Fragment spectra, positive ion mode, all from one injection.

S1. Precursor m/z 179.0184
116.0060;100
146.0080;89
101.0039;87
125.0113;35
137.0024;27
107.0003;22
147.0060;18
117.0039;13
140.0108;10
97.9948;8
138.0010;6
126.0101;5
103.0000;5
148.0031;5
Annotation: Composition C4H12NaO2S2+; not identified further. This ion alone may not settle the call. Much of the strong signal is not assigned to this ion. Eluted at 53 s.

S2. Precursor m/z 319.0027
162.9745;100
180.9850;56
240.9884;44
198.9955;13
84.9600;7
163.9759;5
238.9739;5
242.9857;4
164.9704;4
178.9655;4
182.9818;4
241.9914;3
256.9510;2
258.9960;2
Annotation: Reads as inorganic or metal-containing ion. Eluted at 54 s.

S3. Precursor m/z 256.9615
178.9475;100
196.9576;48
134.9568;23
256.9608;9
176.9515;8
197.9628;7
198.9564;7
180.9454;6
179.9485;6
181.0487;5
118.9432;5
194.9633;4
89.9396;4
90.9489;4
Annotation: Reads as inorganic or metal-containing ion. Eluted at 62 s.

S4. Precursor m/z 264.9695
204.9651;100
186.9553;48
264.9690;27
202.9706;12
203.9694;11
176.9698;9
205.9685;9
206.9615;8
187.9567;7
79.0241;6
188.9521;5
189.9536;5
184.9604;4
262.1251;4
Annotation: Reads as inorganic or metal-containing ion. Eluted at 63 s.

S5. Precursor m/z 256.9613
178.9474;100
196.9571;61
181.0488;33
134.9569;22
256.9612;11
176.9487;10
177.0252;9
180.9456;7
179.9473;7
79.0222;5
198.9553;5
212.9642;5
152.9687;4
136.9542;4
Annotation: Reads as inorganic or metal-containing ion. Eluted at 64 s.

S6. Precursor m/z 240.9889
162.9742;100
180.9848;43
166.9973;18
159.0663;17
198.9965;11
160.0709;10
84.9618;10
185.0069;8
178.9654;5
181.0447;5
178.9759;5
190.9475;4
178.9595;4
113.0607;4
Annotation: Reads as inorganic or metal-containing ion. Eluted at 65 s.

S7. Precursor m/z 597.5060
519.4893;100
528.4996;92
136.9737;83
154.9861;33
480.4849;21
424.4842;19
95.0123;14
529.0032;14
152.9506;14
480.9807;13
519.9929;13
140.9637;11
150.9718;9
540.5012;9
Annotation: By mass alone: 95.0123 C5H3O2+. Eluted at 65 s.

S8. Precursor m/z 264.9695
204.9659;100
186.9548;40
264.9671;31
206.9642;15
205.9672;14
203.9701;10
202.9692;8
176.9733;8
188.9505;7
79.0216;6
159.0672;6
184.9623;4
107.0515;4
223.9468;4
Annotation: Reads as inorganic or metal-containing ion. Eluted at 65 s.

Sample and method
Acquired on: Maxis II HD Bruker q-TOF
Study design: A spectral library dataset of NIH natural products plate 15 acquired with different MS/MS precursor filtering (isolation) windows from 0.5 to 10 Da. The design tests how window width affects acquisition; blanks are included.
Sample: method: filtering window 7 Da; material: NIH natural products library plate 15
Project: Filtering window from 0.5 to 10 Da - NIH natural products plate 15
